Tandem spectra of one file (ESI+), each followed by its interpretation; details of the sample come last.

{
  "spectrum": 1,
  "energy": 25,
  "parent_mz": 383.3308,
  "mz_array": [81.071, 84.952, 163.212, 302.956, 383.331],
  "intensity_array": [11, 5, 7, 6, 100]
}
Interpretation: Best ion formula, uncertain: C27H43O+. Observed at 6.8 min.

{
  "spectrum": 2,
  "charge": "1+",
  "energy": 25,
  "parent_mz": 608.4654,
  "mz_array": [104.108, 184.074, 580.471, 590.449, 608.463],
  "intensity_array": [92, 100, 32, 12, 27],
  "ann": ["C5H14NO+", "C5H15NO4P+", "C31H67NO6P+ loss of CO", "", "C32H67NO7P+ (precursor)"]
}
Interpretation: Likely the lipid LPC 24:0 (C32H66NO7P, [M+H]+). Estimated probability 0.89. Observed at 6.8 min.

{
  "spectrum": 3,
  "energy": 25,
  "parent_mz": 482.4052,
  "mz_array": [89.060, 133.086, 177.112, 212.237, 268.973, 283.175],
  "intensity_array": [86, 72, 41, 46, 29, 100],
  "ann": ["", "", "", "C14H30N+", "", ""]
}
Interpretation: The ion is C25H56NO7+. Likely class: Organooxygen compounds. Estimated probability 0.98. Observed at 6.9 min.

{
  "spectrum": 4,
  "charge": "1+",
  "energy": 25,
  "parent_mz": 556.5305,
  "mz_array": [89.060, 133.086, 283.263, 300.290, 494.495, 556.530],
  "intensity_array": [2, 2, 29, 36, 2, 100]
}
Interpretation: Best ion formula, uncertain: C34H70NO4+. Observed at 6.9 min.

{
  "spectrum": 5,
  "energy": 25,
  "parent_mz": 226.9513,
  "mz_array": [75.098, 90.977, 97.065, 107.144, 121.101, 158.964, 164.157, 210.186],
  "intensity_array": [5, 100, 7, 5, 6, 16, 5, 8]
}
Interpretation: Reads as salt cluster ion (C3HO4F3Na3+). Estimated probability 0.97. Observed at 6.9 min.

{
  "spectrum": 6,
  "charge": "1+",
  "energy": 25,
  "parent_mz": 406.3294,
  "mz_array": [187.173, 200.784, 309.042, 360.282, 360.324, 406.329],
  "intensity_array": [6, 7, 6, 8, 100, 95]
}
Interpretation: Best ion formula, uncertain: C23H45NNaO3+. Observed at 6.9 min.

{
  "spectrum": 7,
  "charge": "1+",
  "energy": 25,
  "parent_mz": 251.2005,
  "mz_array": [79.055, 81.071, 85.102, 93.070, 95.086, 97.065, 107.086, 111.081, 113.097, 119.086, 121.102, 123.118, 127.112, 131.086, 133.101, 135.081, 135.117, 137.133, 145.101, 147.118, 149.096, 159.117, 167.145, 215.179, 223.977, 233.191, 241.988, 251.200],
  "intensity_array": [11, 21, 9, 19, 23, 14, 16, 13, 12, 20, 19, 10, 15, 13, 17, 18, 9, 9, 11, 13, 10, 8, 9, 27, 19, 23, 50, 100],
  "ann": ["C6H7+", "C6H9+", "C6H13+", "C7H9+", "C7H11+", "C6H9O+", "C8H11+", "C7H11O+", "C7H13O+", "C9H11+", "C9H13+", "C9H15+", "C8H15O+", "C10H11+", "C10H13+", "C9H11O+", "C10H15+", "C10H17+", "", "C11H15+", "", "", "C11H19O+ loss of C5H8O", "C16H23+ loss of 2 H2O", "", "C16H25O+ loss of H2O", "", "C16H27O2+ (precursor)"]
}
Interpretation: The ion is C16H27O2+. Estimated probability 0.91. Observed at 6.9 min.

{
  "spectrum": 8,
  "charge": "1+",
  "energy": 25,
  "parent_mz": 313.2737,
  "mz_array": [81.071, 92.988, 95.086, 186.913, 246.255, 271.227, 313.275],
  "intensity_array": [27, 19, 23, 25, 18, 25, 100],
  "ann": ["C6H9+", "", "C7H11+", "", "", "C16H31O3+ loss of C3H6", "C19H37O3+ (precursor)"]
}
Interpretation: Best ion formula, uncertain: C19H37O3+. May be an in-source fragment. Estimated probability 0.70. Observed at 6.9 min.

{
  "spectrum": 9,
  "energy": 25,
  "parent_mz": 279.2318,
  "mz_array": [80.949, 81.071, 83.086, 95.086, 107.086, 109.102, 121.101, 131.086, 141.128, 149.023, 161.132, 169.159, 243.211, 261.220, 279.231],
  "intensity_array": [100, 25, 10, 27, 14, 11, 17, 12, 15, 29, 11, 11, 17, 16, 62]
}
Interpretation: Fragments with one fitting formula: 141.128 C9H17O+, 121.101 C9H13+, 109.102 C8H13+, 107.086 C8H11+, 95.086 C7H11+, 83.086 C6H11+, 81.071 C6H9+. No formula scored well. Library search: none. The spectrum may be mixed. Observed at 6.9 min.

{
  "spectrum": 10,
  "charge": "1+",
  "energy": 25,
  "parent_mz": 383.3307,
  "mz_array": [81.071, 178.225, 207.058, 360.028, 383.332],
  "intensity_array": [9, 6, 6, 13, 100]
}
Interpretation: Best ion formula, uncertain: C27H43O+. This scan alone may not settle the call. Observed at 7.0 min.

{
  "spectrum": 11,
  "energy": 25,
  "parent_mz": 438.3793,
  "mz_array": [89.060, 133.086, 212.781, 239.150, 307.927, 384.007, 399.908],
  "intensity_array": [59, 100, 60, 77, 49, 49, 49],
  "ann": ["", "", "", "C10H23O6+", "", "", ""]
}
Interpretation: Best ion formula, uncertain: C23H52NO6+. Estimated probability 0.55. Observed at 7.0 min.
Ranked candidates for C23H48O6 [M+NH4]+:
0.11 2-[2-[2-[2-(2-tridecoxyethoxy)ethoxy]ethoxy]ethoxy]ethanol, CCCCCCCCCCCCCOCCOCCOCCOCCOCCO
0.89 not listed

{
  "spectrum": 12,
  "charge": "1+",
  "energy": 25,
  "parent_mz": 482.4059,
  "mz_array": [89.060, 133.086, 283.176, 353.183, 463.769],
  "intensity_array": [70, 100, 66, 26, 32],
  "ann": ["", "", "C12H27O7+", "", ""]
}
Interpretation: Likely formula C25H52O7 ([M+NH4]+, ion C25H56NO7+). Likely class: Organooxygen compounds. This scan alone may not settle the call. Estimated probability 0.91. Observed at 7.0 min.
Ranked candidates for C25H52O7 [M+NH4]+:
0.23 CCCCCCCCCCCCCOCCOCCOCCOCCOCCOCCO
0.05 CCCCCCCCCCCC(C)OCCOCCOCCOCCOCCOCCO (in silico)
0.72 not listed

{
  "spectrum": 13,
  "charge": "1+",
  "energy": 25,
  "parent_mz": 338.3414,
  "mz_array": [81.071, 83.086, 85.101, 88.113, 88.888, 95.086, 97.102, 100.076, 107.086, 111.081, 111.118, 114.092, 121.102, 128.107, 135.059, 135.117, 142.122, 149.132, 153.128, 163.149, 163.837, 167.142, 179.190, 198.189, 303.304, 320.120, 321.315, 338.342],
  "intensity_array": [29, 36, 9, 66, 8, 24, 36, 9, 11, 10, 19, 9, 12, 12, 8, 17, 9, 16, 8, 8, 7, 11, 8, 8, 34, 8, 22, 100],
  "ann": ["C6H9+", "C6H11+", "C6H13+", "C5H14N+", "", "C7H11+", "C7H13+", "C5H10NO+", "C8H11+", "C7H11O+", "C8H15+", "C6H12NO+", "C9H13+", "C7H14NO+", "", "C10H15+", "", "C11H17+", "C10H17O+", "C12H19+", "", "", "", "", "", "", "", "C22H44NO+ (precursor)"]
}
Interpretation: Likely formula C22H43NO ([M+H]+, ion C22H44NO+). Likely class: Fatty Acyls. Estimated probability 0.91. Observed at 7.0 min.

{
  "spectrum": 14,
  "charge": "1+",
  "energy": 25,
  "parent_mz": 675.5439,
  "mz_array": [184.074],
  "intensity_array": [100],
  "ann": ["C5H15NO4P+"]
}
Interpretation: Likely the lipid SM 32:1;O2 (C37H75N2O6P, [M+H]+). Estimated probability 0.90. Observed at 7.0 min.

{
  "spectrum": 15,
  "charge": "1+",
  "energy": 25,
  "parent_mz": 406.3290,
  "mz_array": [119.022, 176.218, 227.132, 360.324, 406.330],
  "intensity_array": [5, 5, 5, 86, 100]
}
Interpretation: Best ion formula, uncertain: C23H45NNaO3+. Observed at 7.0 min.

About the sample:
MS platform: Thermo Q Exactive Orbitrap
Run type: pooled QC
Method: positive ion mode
Sample metadata: sample source: Renal cancer cells (RCC4) Factor Value[Ion; material: Renal cancer cells (RCC4); chromatography: Reversed phase; ACQUITY UPLC CSH C18 (150 x 2.1mm,1.7um)
Study: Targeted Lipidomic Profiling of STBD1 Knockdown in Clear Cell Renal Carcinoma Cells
